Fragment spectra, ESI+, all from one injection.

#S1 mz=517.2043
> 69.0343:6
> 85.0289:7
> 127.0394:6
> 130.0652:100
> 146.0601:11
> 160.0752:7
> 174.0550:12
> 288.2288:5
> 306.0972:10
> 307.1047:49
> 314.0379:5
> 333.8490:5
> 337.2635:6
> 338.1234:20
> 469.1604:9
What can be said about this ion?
[M+NH4]+ of C22H29NO12; a weak lead is O=C(O)Cc1cn(C2OC(CO)C(O)C(O)C2OC2OC(CO)C(O)C(O)C2O)c2ccccc12 or something close to it. RT = 4.9 min.
Annotated peaks: 69.0343 = C4H5O+ | 85.0289 = C4H5O2+ | 127.0394 = C6H7O3+ | 130.0652 = C9H8N+ | 146.0601 = C9H8NO+ | 160.0752 = C10H10NO+ | 174.0550 = C10H8NO2+ | 306.0972 = C15H16NO6+ | 307.1047 = C15H17NO6+• | 338.1234 = C16H20NO7+

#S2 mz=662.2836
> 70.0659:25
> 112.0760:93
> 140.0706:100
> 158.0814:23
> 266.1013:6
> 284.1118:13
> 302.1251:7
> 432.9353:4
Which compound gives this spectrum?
By mass alone: 158.0814 C7H12NO3+, 140.0706 C7H10NO2+, 112.0760 C6H10NO+. No formula scored well. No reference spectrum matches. RT = 4.9 min

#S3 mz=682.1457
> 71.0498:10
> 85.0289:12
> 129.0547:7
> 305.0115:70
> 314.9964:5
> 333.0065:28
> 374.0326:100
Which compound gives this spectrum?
By mass alone: 129.0547 C6H9O3+, 85.0289 C4H5O2+, 71.0498 C4H7O+. No formula scored well. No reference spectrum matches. RT = 4.9 min

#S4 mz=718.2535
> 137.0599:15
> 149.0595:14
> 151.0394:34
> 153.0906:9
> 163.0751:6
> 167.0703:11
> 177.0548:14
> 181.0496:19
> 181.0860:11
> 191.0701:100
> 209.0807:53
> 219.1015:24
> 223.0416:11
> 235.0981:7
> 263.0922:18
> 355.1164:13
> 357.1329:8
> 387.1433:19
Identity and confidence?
Ion formula probably C29H45NNaO18+. Another ion of the same compound would help confirm this. RT = 4.9 min.
Annotated peaks: 137.0599 = C8H9O2+ | 149.0595 = C9H9O2+ | 151.0394 = C8H7O3+ | 153.0906 = C9H13O2+ | 163.0751 = C10H11O2+ | 167.0703 = C9H11O3+ | 177.0548 = C10H9O3+ | 181.0496 = C9H9O4+ | 181.0860 = C10H13O3+ | 191.0701 = C11H11O3+ | 209.0807 = C11H13O4+ | 219.1015 = C13H15O3+ | 263.0922 = C14H15O5+ | 357.1329 = C20H21O6+

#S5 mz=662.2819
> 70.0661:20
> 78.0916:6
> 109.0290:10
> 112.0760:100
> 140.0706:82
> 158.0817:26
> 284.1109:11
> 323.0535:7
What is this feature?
Ion formula probably C30H46NO15+. The selected precursor is its M+2 isotope peak. RT = 4.9 min

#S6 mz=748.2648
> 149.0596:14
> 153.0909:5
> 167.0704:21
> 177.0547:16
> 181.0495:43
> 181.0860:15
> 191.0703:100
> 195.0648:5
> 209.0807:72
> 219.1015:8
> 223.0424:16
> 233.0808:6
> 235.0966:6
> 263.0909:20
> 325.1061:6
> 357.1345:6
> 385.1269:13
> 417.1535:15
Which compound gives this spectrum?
Tentative formulas, best first: C32H46NO19+, score 0.70. The first would be C32H42O19 as [M+NH4]+. Assuming C32H46NO19+: assigned ions: 417.1535 C22H25O8+, 385.1269 C21H21O7+, 357.1345 C20H21O6+, 325.1061 C19H17O5+, 263.0909 C14H15O5+, 235.0966 C13H15O4+, 233.0808 C13H13O4+, 219.1015 C13H15O3+, 209.0807 C11H13O4+, 195.0648 C10H11O4+, 191.0703 C11H11O3+, 181.0860 C10H13O3+, 181.0495 C9H9O4+, 177.0547 C10H9O3+, 167.0704 C9H11O3+, 153.0909 C9H13O2+, 149.0596 C9H9O2+. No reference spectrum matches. RT = 4.9 min

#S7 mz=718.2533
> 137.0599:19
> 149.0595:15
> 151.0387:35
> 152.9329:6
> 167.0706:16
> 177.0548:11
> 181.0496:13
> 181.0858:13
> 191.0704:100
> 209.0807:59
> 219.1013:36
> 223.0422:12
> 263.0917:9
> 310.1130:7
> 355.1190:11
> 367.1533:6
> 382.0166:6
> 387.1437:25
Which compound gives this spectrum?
Ion formula probably C29H45NNaO18+. Another ion of the same compound would help confirm this. RT = 4.9 min.
Annotated peaks: 137.0599 = C8H9O2+ | 149.0595 = C9H9O2+ | 151.0387 = C8H7O3+ | 167.0706 = C9H11O3+ | 177.0548 = C10H9O3+ | 181.0496 = C9H9O4+ | 181.0858 = C10H13O3+ | 191.0704 = C11H11O3+ | 209.0807 = C11H13O4+ | 219.1013 = C13H15O3+ | 223.0422 = C5H12NaO8+ | 263.0917 = C14H15O5+ | 310.1130 = C11H20NO9+ | 355.1190 = C20H19O6+ | 387.1437 = C21H23O7+

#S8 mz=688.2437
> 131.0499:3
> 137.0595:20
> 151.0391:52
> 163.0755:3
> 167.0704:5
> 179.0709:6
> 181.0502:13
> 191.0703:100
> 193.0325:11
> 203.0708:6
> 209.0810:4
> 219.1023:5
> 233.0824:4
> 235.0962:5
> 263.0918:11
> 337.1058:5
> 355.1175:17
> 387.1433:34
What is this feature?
Ion formula probably C34H42NO12S+. RT = 5.0 min.
Annotated peaks: 137.0595 = C8H9O2+ | 151.0391 = C8H7O3+ | 167.0704 = C9H11O3+ | 179.0709 = C10H11O3+ | 181.0502 = C9H9O4+ | 191.0703 = C11H11O3+ | 193.0325 = C10H9O2S+ | 203.0708 = C12H11O3+ | 209.0810 = C11H13O4+ | 219.1023 = C13H15O3+ | 235.0962 = C13H15O4+ | 263.0918 = C14H15O5+ | 337.1058 = C24H17S+ | 355.1175 = C20H19O6+ | 387.1433 = C21H23O7+

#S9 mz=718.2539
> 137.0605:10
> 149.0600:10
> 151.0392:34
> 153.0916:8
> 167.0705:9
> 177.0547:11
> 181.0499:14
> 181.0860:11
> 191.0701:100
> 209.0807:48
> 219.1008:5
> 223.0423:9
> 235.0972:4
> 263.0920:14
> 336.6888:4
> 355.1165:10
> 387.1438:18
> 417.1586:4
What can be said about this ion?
By mass alone: 153.0916 C9H13O2+, 137.0605 C8H9O2+. Tentative formulas, best first: C29H45NNaO18+, score 0.41; C31H44NO18+, score 0.32. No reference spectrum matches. RT = 5.0 min

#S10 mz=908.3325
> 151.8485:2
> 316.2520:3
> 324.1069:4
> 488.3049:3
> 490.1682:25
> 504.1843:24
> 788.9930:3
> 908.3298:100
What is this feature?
Ion formula probably C39H56NO23+. The selected precursor is its M+2 isotope peak. RT = 5.0 min

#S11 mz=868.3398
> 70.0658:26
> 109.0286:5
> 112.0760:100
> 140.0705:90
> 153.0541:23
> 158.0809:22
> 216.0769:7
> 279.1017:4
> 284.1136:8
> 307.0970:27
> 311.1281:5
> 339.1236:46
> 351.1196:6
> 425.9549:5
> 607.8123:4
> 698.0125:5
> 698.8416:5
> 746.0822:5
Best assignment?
By mass alone: 140.0705 C7H10NO2+, 112.0760 C6H10NO+, 70.0658 C4H8N+. No formula scored well. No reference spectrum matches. RT = 5.0 min

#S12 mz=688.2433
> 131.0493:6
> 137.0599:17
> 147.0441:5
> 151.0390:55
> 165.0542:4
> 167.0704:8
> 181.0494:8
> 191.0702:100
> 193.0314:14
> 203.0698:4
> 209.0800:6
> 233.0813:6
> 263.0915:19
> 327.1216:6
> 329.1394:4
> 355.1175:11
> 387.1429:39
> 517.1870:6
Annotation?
Ion formula probably C34H42NO12S+. RT = 5.0 min.
Annotated peaks: 131.0493 = C9H7O+ | 137.0599 = C8H9O2+ | 147.0441 = C9H7O2+ | 151.0390 = C8H7O3+ | 167.0704 = C9H11O3+ | 181.0494 = C9H9O4+ | 191.0702 = C11H11O3+ | 193.0314 = C10H9O2S+ | 203.0698 = C12H11O3+ | 209.0800 = C11H13O4+ | 233.0813 = C13H13O4+ | 263.0915 = C14H15O5+ | 355.1175 = C20H19O6+ | 517.1870 = C30H29O8+

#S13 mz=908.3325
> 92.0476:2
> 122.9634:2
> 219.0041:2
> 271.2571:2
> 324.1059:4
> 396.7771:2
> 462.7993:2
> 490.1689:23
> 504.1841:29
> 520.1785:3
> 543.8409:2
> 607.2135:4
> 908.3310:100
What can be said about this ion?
Ion formula probably C39H56NO23+. The selected precursor is its M+2 isotope peak. RT = 5.0 min

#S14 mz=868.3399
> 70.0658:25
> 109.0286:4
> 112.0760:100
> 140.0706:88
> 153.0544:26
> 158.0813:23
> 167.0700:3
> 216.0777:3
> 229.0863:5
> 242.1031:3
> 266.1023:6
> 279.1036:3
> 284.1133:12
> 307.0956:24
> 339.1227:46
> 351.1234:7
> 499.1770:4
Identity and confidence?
By mass alone: 158.0813 C7H12NO3+, 140.0706 C7H10NO2+, 112.0760 C6H10NO+, 70.0658 C4H8N+. No formula scored well. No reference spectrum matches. RT = 5.0 min

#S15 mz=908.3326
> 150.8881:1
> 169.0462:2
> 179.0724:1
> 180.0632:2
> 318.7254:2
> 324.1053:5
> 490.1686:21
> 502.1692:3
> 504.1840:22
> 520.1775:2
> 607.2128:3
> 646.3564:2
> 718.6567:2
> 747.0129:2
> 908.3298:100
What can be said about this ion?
Ion formula probably C39H56NO23+. The selected precursor is its M+2 isotope peak. RT = 5.0 min

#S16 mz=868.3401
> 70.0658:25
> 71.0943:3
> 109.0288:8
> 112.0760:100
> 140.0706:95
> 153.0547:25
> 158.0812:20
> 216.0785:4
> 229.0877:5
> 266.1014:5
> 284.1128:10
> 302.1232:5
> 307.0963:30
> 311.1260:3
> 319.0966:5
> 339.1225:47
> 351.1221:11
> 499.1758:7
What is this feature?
By mass alone: 158.0812 C7H12NO3+, 153.0547 C8H9O3+, 140.0706 C7H10NO2+, 112.0760 C6H10NO+, 109.0288 C6H5O2+, 70.0658 C4H8N+. No formula scored well. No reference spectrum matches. RT = 5.1 min

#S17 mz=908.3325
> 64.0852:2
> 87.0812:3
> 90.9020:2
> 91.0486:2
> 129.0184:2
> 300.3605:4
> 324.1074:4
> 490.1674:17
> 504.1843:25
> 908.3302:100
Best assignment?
Ion formula probably C39H56NO23+. The selected precursor is its M+2 isotope peak. RT = 5.1 min

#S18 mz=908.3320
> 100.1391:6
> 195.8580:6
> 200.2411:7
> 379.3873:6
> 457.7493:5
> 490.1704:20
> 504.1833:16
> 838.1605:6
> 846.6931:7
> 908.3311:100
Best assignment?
Ion formula probably C39H56NO23+. The selected precursor is its M+2 isotope peak. RT = 5.1 min

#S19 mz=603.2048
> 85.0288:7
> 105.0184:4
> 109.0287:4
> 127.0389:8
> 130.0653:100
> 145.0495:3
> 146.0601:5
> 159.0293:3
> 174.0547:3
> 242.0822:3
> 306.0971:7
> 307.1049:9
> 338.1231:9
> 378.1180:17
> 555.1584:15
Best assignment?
Ion C25H35N2O15+, likely [M+NH4]+ of C25H31NO15; structure open. RT = 5.1 min.
Annotated peaks: 85.0288 = C4H5O2+ | 127.0389 = C6H7O3+ | 130.0653 = C9H8N+ | 146.0601 = C9H8NO+ | 306.0971 = C15H16NO6+ | 338.1231 = C16H20NO7+ | 378.1180 = C18H20NO8+ | 555.1584 = C24H29NO14+•

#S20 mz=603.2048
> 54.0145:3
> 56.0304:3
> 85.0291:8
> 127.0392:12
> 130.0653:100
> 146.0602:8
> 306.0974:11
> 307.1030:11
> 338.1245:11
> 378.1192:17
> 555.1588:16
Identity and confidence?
Ion C25H35N2O15+, likely [M+NH4]+ of C25H31NO15; structure open. RT = 5.1 min.
Annotated peaks: 85.0291 = C4H5O2+ | 127.0392 = C6H7O3+ | 130.0653 = C9H8N+ | 146.0602 = C9H8NO+ | 306.0974 = C15H16NO6+ | 307.1030 = C12H19O9+ | 338.1245 = C16H20NO7+ | 378.1192 = C18H20NO8+ | 555.1588 = C24H29NO14+•

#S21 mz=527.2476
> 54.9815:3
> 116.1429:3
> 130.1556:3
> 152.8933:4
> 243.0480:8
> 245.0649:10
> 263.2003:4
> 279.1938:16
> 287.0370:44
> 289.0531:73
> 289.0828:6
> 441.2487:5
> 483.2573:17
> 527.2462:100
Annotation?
Ion C24H40NaO11+, likely [M+Na]+ of C24H40O11; structure open. RT = 5.1 min.
Annotated peaks: 243.0480 = C8H12NaO7+ | 245.0649 = C10H13O7+ | 263.2003 = C17H27O2+ | 279.1938 = C15H28NaO3+ | 287.0370 = C9H12NaO9+ | 289.0531 = C9H14NaO9+ | 441.2487 = C23H37O8+ | 483.2573 = C23H40NaO9+ | 527.2462 = C24H40NaO11+ (precursor)

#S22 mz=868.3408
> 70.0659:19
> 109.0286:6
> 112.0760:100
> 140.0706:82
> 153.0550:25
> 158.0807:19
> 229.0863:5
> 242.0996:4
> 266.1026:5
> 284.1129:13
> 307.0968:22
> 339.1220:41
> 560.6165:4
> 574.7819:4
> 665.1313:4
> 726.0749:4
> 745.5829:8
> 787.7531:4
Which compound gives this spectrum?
By mass alone: 153.0550 C8H9O3+, 140.0706 C7H10NO2+, 112.0760 C6H10NO+, 109.0286 C6H5O2+. No formula scored well. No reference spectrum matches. RT = 5.1 min

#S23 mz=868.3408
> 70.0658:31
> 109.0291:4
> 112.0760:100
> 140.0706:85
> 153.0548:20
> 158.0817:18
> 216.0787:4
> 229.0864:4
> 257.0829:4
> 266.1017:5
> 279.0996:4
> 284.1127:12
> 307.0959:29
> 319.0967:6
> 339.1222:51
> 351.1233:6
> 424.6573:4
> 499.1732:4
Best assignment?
By mass alone: 158.0817 C7H12NO3+, 153.0548 C8H9O3+, 140.0706 C7H10NO2+, 112.0760 C6H10NO+, 70.0658 C4H8N+. No formula scored well. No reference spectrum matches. RT = 5.1 min

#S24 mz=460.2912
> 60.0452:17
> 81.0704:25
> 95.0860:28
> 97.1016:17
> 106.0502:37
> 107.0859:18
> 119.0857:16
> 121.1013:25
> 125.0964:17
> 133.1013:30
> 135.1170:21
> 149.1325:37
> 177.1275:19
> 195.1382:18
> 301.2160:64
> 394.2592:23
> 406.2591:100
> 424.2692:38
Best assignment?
Ion formula probably C23H42NO8+. RT = 5.2 min.
Annotated peaks: 60.0452 = C2H6NO+ | 81.0704 = C6H9+ | 95.0860 = C7H11+ | 97.1016 = C7H13+ | 106.0502 = C3H8NO3+ | 107.0859 = C8H11+ | 119.0857 = C9H11+ | 121.1013 = C9H13+ | 125.0964 = C8H13O+ | 133.1013 = C10H13+ | 135.1170 = C10H15+ | 149.1325 = C11H17+ | 177.1275 = C12H17O+ | 195.1382 = C12H19O2+ | 301.2160 = C20H29O2+ | 394.2592 = C22H36NO5+ | 406.2591 = C23H36NO5+ | 424.2692 = C23H38NO6+

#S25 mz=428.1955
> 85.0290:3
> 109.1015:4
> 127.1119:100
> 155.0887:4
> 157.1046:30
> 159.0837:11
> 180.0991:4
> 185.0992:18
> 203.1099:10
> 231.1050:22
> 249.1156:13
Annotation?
By mass alone: 127.1119 C8H15O+. Tentative formulas, best first: C17H34NO9S+, score 0.25. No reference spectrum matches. RT = 5.3 min

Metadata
Sample origin: Capparis spinosa
Mass spectrometer: Orbitrap Fusion
Material: leaf
Setting: botanical garden, adult live plants
Data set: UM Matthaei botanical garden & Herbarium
Tags: Plant peptides
Accession: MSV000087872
